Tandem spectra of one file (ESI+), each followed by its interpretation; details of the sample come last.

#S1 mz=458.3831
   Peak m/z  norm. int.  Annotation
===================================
   458.3838          88 precursor
   440.3739           6 C26H50NO4+ (H2O lost)
   300.2894          53 C18H38NO2+ (C8H14O3 lost)
   296.0653          29
   282.2789          38 C18H36NO+ (C8H16O4 lost)
   270.2789           7 C17H36NO+ (C9H16O4 lost)
   202.1437          67 C10H20NO3+
   199.1479           8   C15H19+
   191.1067          34 C12H15O2+
   188.0554           6
   184.1333          13 C10H18NO2+
   173.0960           9  C12H13O+
   109.1011           8    C8H13+
   107.0856           8    C8H11+
    97.1012           6    C7H13+
    95.0855          12    C7H11+
    93.0699           6     C7H9+
    83.0855          11    C6H11+
    81.0698          13     C6H9+
    69.0699          18     C5H9+
    60.0446         100   C2H6NO+
    57.0701           8     C4H9+
Annotation: Tentatively the lipid Cer 26:0;O5 (C26H53NO6, [M+H-H2O]+). RT = 6.6 min

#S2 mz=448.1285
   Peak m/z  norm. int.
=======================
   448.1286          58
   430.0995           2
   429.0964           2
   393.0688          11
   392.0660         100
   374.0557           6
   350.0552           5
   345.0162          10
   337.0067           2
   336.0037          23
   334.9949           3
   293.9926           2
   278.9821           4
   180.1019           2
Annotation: Likely metal adduct ion. RT = 6.5 min

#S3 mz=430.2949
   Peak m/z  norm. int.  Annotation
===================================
   430.2997          27 precursor
   413.3004          30
   412.2862          98
   411.2887          53
   394.2745          19 C26H36NO2+ (2 H2O lost)
   358.2370          11 C22H32NO3+ (C4H8O lost)
   340.2265          10 C22H30NO2+ (C4H10O2 lost)
   315.2314          14 C21H31O2+ (C5H9NO2 lost)
   271.2055          25 C19H27O+ (C7H13NO3 lost)
   269.1898          18 C19H25O+ (C7H15NO3 lost)
   253.1949          10 C19H25+ (C7H15NO4 lost)
   231.1742          19 C16H23O+ (C10H17NO3 lost)
   215.1794          12   C16H23+
   214.1072         100 C10H16NO4+
   213.1636          14   C16H21+
   182.1175          26 C10H16NO2+
   179.1065          13 C11H15O2+
   170.1175          29 C9H16NO2+
   165.0909          11 C10H13O2+
   161.1323          20   C12H17+
   121.0647          14    C8H9O+
    97.0648          12    C6H9O+
Annotation: Tentatively CCC(C)c1c(O)c(C(=O)C2C3C(C)CC(C)CC3C=CC2C2(C)OC2C)c(O)n1C (C26H39NO4, [M+H]+). RT = 6.5 min.
Possible structures for C26H39NO4 [M+H]+ (probability): CCC(C)c1c(O)c(C(=O)C2C3C(C)CC(C)CC3C=CC2C2(C)OC2C)c(O)n1C 55% | C=C(C(C)O)C1C=CC2CC(C)CC(C)C2C1C(O)=C1C(=O)C(C(C)CC)N(C)C1=O 6% | CC1=CC2CC(C)CC(C)C2C(C(=O)C2=C(O)C(C(C)C)N(C)C2=O)C1C1(C)OC1C 5% | CC(C)CC1C(=O)C(=C(O)C2C3C(C)CC(C)CC3C=CC2C2(C)OC2C)C(=O)N1C 3% | none of these 31%

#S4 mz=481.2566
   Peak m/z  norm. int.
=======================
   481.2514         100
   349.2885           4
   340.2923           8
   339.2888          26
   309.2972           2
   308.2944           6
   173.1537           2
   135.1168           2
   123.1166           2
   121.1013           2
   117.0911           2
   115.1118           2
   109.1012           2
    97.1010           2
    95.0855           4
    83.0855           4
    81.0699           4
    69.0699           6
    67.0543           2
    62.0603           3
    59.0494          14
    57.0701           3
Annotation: Fragments with one fitting formula: 173.1537 C10H21O2+, 135.1168 C10H15+, 123.1166 C9H15+, 121.1013 C9H13+, 117.0911 C6H13O2+, 115.1118 C7H15O+, 109.1012 C8H13+, 97.1010 C7H13+, 95.0855 C7H11+, 83.0855 C6H11+, 81.0699 C6H9+, 69.0699 C5H9+, 67.0543 C5H7+, 62.0603 C2H8NO+, 59.0494 C3H7O+, 57.0701 C4H9+. RT = 6.5 min

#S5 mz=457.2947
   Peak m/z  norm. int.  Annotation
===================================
   457.2935          66 precursor
   439.2822          33
   300.2894          58
   282.2790          44
   203.1795          38   C15H23+
   202.1438          63
   161.1326          27   C12H17+
   147.1169          23   C11H15+
   133.1011          27   C10H13+
   127.0753          23  C7H11O2+
   123.1168          22    C9H15+
   121.1011          23    C9H13+
   119.0855          44    C9H11+
   109.1012          25    C8H13+
   109.0648          22    C7H9O+
   107.0856          32    C8H11+
    95.0855          43    C7H11+
    83.0855          45    C6H11+
    81.0699          52     C6H9+
    69.0700          87     C5H9+
    60.0446         100
    57.0701          21     C4H9+
Annotation: The ion is C28H41O5+. Class: Steroids and steroid derivatives. This scan alone may not settle the call. RT = 6.5 min

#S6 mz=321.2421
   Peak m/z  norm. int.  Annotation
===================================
   321.2418         100 precursor
   303.2314           5 C20H31O2+ (H2O lost)
   266.1829           2
   265.1795          18 C16H25O3+ (C4H8 lost)
   193.1585           1
   180.1461           3
   179.1428          46 C12H19O+ (C8H14O2 lost)
   139.1116           2
   137.0960           2 C9H13O+ (C11H20O2 lost)
   123.0803          17 C8H11O+ (C12H22O2 lost)
   121.1011           3    C9H13+
   119.0854           2    C9H11+
   109.1011           2    C8H13+
   109.0647           2    C7H9O+
   107.0854           2    C8H11+
    99.0804           2   C6H11O+
    95.0854           4    C7H11+
    93.0698           2     C7H9+
    83.0854           1
    81.0698           3     C6H9+
    71.0855           2    C5H11+
    69.0699           2     C5H9+
Annotation: Tentatively the lipid FA 20:4;O (C20H32O3, [M+H]+). RT = 6.6 min

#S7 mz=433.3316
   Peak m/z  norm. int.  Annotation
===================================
   433.3341          14 precursor
   416.3235           5
   415.3198          27 C27H43O3+ (H2O lost)
   414.3080          11
   392.0661          19
   378.0504          10
   357.2780           6 C24H37O2+ (C3H8O2 lost)
   345.0164           4
   336.0042           5
   274.2245          13
   273.2212         100 C19H29O+ (C8H16O3 lost)
   272.2088           7
   271.2054           4
   255.2106          24 C19H27+ (C8H18O4 lost)
   216.1826           4
   215.1793           4
   161.1323          23   C12H17+
   159.1168           4
   147.1167           5   C11H15+
   121.1011           3
   113.0582           5
    85.0634           5
Annotation: [M+H]+ of C27H44O4; a weak lead is Barbourgenin, CC1C2C(CC3C4CCC5CC(O)CCC5(C)C4CCC32C)OC12CCC(CO)CO2 or something close to it. RT = 6.5 min

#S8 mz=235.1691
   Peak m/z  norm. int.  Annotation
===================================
   235.1690         100 precursor
   217.0856           1
   180.1098           1
   179.1065          19 C11H15O2+ (C4H8 lost)
   123.0440           1 C7H7O2+ (C8H16 lost)
    57.0701          13 C4H9+ (C11H14O2 lost)
Annotation: [M+H]+ of C15H22O2, probably 3,5-Ditert-butyl-4-hydroxybenzaldehyde, CC(C)(C)c1cc(C=O)cc(C(C)(C)C)c1O. RT = 6.5 min.
Possible structures for C15H22O2 [M+H]+ (probability): 3,5-Ditert-butyl-4-hydroxybenzaldehyde, CC(C)(C)c1cc(C=O)cc(C(C)(C)C)c1O 88% | 3,5-Di-tert-butylsalicylaldehyde, CC(C)(C)c1cc(C=O)c(O)c(C(C)(C)C)c1 6% | none of these 6%

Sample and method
Organism or sample type: Alternaria
Instrument: Q Exactive
Preparation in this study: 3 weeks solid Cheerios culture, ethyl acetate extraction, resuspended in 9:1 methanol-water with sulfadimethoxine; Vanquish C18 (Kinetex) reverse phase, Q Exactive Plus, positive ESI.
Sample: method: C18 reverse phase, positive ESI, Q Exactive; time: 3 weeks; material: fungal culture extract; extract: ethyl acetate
Project: Chemical and Genetic Fungal Diversity
MassIVE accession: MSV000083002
